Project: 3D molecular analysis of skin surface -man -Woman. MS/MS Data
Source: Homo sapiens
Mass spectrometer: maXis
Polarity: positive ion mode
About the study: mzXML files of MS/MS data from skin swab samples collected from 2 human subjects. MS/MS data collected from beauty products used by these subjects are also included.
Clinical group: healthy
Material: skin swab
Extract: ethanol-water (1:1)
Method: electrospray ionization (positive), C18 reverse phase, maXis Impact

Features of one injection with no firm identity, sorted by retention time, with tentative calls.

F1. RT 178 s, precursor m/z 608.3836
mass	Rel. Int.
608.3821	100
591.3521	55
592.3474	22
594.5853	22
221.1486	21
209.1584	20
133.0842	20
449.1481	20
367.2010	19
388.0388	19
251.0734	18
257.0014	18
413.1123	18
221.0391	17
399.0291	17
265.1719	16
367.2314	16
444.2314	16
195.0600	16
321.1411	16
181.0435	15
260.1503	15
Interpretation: Ion formula probably C26H58NO14+. Another ion of the same compound would help confirm this.

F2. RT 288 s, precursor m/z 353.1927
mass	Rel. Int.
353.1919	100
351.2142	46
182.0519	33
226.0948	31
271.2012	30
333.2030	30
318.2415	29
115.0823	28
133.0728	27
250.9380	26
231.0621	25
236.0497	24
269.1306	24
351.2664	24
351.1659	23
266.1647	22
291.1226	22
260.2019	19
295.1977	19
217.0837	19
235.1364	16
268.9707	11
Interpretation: Ion formula probably C17H30NaO6+. Another ion of the same compound would help confirm this. Some main peaks are unassigned, so the spectrum may be mixed.

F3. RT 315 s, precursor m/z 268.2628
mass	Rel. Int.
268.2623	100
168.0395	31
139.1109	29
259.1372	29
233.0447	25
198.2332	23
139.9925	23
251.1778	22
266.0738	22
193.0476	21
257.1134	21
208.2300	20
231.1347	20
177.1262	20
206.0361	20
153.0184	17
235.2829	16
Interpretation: Ion formula probably C17H34NO+. Another ion of the same compound would help confirm this. Some main peaks are unassigned, so the spectrum may be mixed.

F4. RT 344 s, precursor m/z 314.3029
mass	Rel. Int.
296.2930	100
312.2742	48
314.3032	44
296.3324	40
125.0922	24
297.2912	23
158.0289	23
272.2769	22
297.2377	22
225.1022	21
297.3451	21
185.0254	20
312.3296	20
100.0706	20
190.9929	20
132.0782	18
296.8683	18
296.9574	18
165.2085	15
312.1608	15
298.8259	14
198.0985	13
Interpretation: Ion formula probably C19H40NO2+. A better scan would help confirm this. Some main peaks are unassigned, so the spectrum may be mixed.

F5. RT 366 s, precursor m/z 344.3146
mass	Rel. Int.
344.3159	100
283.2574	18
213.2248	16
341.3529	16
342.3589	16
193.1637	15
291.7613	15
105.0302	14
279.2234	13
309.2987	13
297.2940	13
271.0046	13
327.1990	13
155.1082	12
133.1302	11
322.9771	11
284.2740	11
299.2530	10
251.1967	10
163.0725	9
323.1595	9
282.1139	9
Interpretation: Ion formula probably C20H42NO3+. A better scan would help confirm this. Some main peaks are unassigned, so the spectrum may be mixed.

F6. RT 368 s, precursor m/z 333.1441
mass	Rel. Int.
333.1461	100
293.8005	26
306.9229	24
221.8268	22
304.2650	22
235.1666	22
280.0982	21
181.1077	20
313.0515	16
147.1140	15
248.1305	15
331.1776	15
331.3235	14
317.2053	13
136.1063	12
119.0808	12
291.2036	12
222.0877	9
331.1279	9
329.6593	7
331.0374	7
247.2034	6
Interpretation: Ion formula probably C20H22NaO3+. Another ion of the same compound would help confirm this.

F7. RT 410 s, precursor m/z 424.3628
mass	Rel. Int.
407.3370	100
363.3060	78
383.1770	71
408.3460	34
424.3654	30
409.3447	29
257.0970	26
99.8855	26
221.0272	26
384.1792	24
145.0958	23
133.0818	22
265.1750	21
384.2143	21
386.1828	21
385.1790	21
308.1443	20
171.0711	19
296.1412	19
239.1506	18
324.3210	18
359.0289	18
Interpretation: Tentatively Laureth-5, CCCCCCCCCCCCOCCOCCOCCOCCOCCO or a related isomer (C22H46O6, [M+NH4]+). Some main peaks are unassigned, so the spectrum may be mixed.

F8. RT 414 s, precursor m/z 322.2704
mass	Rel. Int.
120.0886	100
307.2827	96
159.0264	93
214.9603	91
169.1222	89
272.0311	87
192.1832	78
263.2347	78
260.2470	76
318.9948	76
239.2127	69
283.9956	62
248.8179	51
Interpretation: Ion formula probably C18H37NNaO2+. Another ion of the same compound would help confirm this.

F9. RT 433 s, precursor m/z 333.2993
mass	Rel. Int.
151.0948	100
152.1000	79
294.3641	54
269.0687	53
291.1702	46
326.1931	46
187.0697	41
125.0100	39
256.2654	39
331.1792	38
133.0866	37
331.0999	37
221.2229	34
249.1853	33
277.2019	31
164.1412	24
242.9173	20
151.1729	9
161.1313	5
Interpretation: Ion formula probably C19H41O4+. Some main peaks are unassigned, so the spectrum may be mixed.

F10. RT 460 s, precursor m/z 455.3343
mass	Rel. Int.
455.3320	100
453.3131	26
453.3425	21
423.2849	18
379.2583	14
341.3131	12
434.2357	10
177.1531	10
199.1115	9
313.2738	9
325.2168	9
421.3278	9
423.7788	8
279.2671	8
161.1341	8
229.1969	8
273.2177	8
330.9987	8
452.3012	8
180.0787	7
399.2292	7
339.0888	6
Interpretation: Ion formula C24H48NaO6+; adduct and structure open. Another ion of the same compound would help confirm this.
